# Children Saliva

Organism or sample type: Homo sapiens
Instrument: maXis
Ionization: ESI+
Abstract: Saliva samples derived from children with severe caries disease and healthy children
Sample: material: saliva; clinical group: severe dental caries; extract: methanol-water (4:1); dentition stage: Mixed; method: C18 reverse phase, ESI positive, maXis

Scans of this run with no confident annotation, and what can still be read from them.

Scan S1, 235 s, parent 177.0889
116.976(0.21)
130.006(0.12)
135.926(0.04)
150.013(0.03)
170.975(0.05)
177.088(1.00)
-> Ion formula probably C7H9N6+. May be an in-source fragment.

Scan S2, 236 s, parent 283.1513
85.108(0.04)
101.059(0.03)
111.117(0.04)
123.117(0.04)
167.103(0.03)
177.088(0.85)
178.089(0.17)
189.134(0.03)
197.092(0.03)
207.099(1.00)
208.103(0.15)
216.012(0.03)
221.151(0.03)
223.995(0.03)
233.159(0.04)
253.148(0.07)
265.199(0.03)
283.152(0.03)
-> Ion formula probably C11H19N6O3+. May be an in-source fragment. Estimated probability 0.87.
Assigned peaks: m/z 283.152 precursor; m/z 207.099 C8H11N6O+ loss of C3H8O2; m/z 177.088 C7H9N6+

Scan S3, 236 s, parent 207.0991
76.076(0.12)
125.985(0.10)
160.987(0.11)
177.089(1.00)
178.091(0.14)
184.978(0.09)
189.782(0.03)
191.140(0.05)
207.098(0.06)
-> Mass differences fit CH2O to 177.089. By mass alone: 76.076 C3H10NO+.

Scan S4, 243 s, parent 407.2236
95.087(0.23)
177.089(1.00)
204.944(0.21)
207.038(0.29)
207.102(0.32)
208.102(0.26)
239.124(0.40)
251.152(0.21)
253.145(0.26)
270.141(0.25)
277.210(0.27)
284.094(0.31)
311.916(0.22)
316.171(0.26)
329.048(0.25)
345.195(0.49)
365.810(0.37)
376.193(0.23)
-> Ion formula probably C15H31N6O7+. This scan alone may not settle the call.

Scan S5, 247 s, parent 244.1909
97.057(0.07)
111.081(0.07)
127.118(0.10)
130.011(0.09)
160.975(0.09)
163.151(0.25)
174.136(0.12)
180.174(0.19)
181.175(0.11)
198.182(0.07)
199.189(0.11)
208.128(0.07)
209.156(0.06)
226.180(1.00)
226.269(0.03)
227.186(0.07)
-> Ion C13H26NO3+, likely [M+H]+ of C13H25NO3; structure open. This scan alone may not settle the call. Estimated probability 0.93.
Assigned peaks: m/z 226.180 C13H24NO2+ loss of H2O; m/z 180.174 C12H22N+ loss of CH2O2 + H2O; m/z 111.081 C7H11O+

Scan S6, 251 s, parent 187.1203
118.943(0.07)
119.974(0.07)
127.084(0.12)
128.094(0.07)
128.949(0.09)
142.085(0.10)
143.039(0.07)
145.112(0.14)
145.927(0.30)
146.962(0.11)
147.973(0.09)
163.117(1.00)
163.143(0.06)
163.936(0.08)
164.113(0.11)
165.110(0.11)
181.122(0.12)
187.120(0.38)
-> Ion formula probably C10H16N2Na+. This ion alone may not settle the call. Some main peaks are unassigned, so the spectrum may be mixed.

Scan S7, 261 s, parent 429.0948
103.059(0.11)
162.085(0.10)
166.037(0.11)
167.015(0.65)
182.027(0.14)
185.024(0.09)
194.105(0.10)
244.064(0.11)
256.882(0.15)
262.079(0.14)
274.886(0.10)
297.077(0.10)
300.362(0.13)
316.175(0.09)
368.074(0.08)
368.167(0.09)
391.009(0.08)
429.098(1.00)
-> Candidate ion formulas, none certain: C18H19F2N2O6S+ (score 0.18, explains 59%).

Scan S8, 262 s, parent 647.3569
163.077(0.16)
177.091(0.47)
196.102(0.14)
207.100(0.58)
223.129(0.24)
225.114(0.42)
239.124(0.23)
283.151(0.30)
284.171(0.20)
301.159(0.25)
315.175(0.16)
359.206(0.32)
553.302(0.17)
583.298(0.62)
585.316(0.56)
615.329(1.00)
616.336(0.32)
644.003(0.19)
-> [M+H]+ of C24H46N12O9; best candidate, uncertain: COCN(COC)c1nc(NCOCNc2nc(N(COC)COC)nc(N(COC)COC)n2)nc(N(COC)COC)n1. This scan alone may not settle the call. Estimated probability 0.50.
Assigned peaks: m/z 616.336 C23H44N12O8+•; m/z 615.329 C23H43N12O8+ loss of CH4O; m/z 583.298 C23H39N10O8+ loss of CH8N2O; m/z 553.302 C19H41N10O9+ loss of C5H6N2; m/z 225.114 C13H13N4+; m/z 177.091 C11H13O2+
Ranked candidates for C24H46N12O9 [M+H]+: COCN(COC)c1nc(NCOCNc2nc(N(COC)COC)nc(N(COC)COC)n2)nc(N(COC)COC)n1, p=0.50; something else, p=0.50

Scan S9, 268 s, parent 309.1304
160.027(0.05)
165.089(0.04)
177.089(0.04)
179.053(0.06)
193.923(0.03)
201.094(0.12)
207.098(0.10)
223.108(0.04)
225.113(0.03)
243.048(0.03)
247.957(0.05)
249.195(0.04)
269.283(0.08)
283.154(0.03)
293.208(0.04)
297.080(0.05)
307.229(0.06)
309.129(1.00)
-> Ion formula probably C14H22NaO6+. This ion alone may not settle the call.

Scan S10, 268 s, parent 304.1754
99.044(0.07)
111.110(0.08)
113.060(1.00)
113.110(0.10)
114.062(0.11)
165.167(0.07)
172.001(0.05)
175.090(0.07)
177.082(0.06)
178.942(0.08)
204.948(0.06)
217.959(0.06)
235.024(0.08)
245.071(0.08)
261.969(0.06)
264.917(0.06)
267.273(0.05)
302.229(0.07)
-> Ion formula probably C14H26NO6+. Estimated probability 0.58.
Assigned peaks: m/z 113.060 C6H9O2+; m/z 99.044 C5H7O2+

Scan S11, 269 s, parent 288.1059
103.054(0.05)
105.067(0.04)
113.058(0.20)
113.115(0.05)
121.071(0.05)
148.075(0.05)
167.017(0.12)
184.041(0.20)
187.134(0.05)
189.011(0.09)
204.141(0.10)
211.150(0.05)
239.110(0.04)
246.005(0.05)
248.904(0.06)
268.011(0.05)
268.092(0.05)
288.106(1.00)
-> Ion formula probably C16H18NO2S+.

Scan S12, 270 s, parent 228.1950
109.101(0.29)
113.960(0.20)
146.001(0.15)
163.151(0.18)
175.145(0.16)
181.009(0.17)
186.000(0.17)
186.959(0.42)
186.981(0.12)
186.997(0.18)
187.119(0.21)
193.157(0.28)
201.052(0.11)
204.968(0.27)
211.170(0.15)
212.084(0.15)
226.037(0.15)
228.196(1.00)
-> Ion formula probably C13H26NO2+. This scan alone may not settle the call. Some main peaks are unassigned, so the spectrum may be mixed.

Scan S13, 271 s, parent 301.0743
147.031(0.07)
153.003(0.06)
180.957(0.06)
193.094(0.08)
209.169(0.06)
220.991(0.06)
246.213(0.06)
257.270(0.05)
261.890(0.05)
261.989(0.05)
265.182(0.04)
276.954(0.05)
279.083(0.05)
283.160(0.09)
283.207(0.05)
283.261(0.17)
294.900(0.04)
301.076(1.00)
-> Composition C18H15NaOP+; not identified further. This ion alone may not settle the call.

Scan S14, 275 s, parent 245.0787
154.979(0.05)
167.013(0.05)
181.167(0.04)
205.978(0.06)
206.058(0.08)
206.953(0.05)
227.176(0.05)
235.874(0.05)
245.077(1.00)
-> Ion formula probably C12H14NaO4+.

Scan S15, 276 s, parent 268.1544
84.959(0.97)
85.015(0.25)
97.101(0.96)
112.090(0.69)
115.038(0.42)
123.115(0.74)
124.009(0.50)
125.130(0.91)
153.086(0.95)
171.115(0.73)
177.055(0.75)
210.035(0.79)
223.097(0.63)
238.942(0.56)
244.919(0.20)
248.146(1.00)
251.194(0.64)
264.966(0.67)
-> Ion formula probably C14H22NO4+. This scan alone may not settle the call.
